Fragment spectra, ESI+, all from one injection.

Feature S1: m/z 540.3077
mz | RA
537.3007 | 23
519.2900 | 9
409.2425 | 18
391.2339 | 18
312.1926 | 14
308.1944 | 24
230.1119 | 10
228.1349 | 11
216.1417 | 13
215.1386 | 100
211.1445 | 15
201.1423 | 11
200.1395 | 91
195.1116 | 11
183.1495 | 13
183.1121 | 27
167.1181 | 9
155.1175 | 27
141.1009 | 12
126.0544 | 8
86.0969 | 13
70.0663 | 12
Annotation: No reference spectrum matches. No confident formula. Fragments with one fitting formula: 86.0969 C5H12N+. Retention time: 241 s.

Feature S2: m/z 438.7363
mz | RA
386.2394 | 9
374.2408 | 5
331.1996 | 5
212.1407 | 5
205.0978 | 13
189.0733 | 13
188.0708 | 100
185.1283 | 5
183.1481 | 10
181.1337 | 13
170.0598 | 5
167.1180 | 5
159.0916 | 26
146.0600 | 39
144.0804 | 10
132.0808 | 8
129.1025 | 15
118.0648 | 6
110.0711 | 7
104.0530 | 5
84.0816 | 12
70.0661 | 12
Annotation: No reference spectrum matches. No confident formula. Fragments with one fitting formula: 159.0916 C10H11N2+, 144.0804 C10H10N+, 132.0808 C9H10N+, 129.1025 C6H13N2O+, 118.0648 C8H8N+, 110.0711 C5H8N3+, 84.0816 C5H10N+. Often a marker: 159.0916 (tryptophan immonium); isomers are possible. Retention time: 244 s.

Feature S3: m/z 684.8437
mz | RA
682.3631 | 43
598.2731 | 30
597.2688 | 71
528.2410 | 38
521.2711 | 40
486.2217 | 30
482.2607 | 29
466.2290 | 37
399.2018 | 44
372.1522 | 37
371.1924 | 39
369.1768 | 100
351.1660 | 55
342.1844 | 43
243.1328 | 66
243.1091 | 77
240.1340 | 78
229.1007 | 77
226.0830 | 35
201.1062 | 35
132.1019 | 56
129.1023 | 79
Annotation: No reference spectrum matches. No confident formula. Retention time: 242 s.

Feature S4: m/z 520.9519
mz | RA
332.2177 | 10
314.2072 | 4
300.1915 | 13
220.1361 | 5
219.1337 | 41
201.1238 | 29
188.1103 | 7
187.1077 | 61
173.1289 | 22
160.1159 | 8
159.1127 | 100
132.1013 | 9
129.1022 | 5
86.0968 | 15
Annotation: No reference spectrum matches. No confident formula. Fragments with one fitting formula: 173.1289 C8H17N2O2+, 86.0968 C5H12N+. Retention time: 240 s.

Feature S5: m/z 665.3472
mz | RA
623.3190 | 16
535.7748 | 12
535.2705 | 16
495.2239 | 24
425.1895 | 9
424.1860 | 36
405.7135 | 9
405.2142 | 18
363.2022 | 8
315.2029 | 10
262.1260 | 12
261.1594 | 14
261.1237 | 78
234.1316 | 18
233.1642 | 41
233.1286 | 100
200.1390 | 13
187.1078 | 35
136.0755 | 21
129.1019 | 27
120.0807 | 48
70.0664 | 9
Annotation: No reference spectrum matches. No confident formula. Fragments with one fitting formula: 120.0807 C8H10N+. Often a marker: 120.0807 (phenylalanine immonium); isomers are possible. Retention time: 242 s.

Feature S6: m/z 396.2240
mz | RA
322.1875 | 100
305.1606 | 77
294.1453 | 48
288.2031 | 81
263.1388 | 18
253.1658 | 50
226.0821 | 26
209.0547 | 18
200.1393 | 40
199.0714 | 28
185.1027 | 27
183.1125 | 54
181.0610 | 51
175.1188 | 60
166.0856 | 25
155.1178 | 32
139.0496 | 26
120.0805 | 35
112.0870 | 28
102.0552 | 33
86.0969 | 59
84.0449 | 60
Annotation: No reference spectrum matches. Candidate ion formulas, none certain: C18H30N5O5+ 0.12. Losses from the precursor: C3H9NO2 to 305.1606. Fragments with one fitting formula: 120.0805 C8H10N+, 112.0870 C5H10N3+, 102.0552 C4H8NO2+, 86.0969 C5H12N+, 84.0449 C4H6NO+. Often a marker: 120.0805 (phenylalanine immonium), 86.0969 (leucine or isoleucine immonium), 84.0449 (glutamate or glutamine fragment); isomers are possible. Retention time: 241 s.

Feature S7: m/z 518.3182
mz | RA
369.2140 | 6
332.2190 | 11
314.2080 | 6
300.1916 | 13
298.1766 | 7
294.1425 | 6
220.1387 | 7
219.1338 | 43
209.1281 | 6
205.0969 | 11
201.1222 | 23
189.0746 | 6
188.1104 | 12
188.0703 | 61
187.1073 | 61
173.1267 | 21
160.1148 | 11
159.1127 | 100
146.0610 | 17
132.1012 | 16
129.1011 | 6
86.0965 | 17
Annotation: Ion formula probably C23H44N5O8+. This spectrum alone may not be enough to confirm it. (p = 0.55). Retention time: 241 s.
Assigned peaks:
  86.0965 C5H12N+
  146.0610 C9H8NO+
  159.1127 C7H15N2O2+
  187.1073 C8H15N2O3+
  188.0703 C11H10NO2+
  205.0969 C11H13N2O2+
  209.1281 C11H17N2O2+
  219.1338 C9H19N2O4+
  298.1766 C14H24N3O4+
  300.1916 C14H26N3O4+
  314.2080 C15H28N3O4+
  332.2190 C15H30N3O5+
  369.2140 C17H29N4O5+

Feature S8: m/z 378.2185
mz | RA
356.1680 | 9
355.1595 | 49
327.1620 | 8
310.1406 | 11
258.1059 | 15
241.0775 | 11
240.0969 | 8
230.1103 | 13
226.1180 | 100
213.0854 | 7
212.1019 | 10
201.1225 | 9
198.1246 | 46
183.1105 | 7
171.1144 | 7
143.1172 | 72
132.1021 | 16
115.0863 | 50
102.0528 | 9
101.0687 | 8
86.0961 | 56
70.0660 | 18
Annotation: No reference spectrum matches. No confident formula. Fragments with one fitting formula: 132.1021 C6H14NO2+, 115.0863 C5H11N2O+, 86.0961 C5H12N+, 70.0660 C4H8N+. Often a marker: 86.0961 (leucine or isoleucine immonium), 70.0660 (proline immonium); isomers are possible. Retention time: 240 s.

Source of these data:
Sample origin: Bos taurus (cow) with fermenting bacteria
Mass spectrometer: maXis
Material: yogurt
Method: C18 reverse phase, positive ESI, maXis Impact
Brand: Sun Valley Dairy
Extract: ethanol-water (19:1)
Title: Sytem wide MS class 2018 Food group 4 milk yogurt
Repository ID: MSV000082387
